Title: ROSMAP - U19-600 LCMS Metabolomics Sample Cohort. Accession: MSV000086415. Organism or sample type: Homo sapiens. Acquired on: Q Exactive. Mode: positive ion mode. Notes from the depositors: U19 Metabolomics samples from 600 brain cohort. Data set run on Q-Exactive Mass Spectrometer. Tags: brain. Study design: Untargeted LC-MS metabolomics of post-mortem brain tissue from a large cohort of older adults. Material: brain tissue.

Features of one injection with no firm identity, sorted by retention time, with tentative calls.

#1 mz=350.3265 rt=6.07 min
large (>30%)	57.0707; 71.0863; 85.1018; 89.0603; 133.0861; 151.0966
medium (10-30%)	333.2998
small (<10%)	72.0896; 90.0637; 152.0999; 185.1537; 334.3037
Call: [M+NH4]+ of C19H40O4; a weak lead is 2-[2-(2-tridecoxyethoxy)ethoxy]ethanol, CCCCCCCCCCCCCOCCOCCOCCO or something close to it. Class: Organooxygen compounds.
Peaks:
  57.0707 C4H9+
  71.0863 C5H11+
  85.1018 C6H13+
  151.0966 C6H15O4+ (C13H29N lost)
  185.1537 C11H21O2+ (C8H23NO2 lost)
Structure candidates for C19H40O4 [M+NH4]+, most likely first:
  2-[2-(2-tridecoxyethoxy)ethoxy]ethanol, CCCCCCCCCCCCCOCCOCCOCCO, p=0.59
  2-[2-[2-(11-methyldodecoxy)ethoxy]ethoxy]ethanol, CC(C)CCCCCCCCCCOCCOCCOCCO, p=0.07
  none of these, p=0.34

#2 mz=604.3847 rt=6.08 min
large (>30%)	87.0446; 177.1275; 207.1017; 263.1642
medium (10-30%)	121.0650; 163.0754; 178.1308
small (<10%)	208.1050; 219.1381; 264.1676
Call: [M+NH4]+ of C34H50O8, probably Cc1cc(CCC(=O)OCCOCCOCCOC(=O)CCc2cc(C)c(O)c(C(C)(C)C)c2)cc(C(C)(C)C)c1O. Class: Benzene and substituted derivatives.
Peaks:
  87.0446 C4H7O2+
  121.0650 C8H9O+
  163.0754 C10H11O2+
  177.1275 C12H17O+ (*Cc1cc(C)c(O)c(C(C)(C)C)c1)
  207.1017 C12H15O3+
  219.1381 C14H19O2+ (*C(=O)CCc1cc(C)c(O)c(C(C)(C)C)c1)
  263.1642 C16H23O3+ (*CCOC(=O)CCc1cc(C)c(O)c(C(C)(C)C)c1)
Structure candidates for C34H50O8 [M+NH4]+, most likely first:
  Cc1cc(CCC(=O)OCCOCCOCCOC(=O)CCc2cc(C)c(O)c(C(C)(C)C)c2)cc(C(C)(C)C)c1O, p=0.85
  none of these, p=0.15

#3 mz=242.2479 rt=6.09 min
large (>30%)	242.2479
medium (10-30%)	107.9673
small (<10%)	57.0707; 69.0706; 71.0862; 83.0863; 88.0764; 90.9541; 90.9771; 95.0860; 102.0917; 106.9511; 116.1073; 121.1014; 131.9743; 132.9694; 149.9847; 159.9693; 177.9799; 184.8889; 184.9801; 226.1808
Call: Ion C15H32NO+, likely [M+H]+ of C15H31NO; structure open.
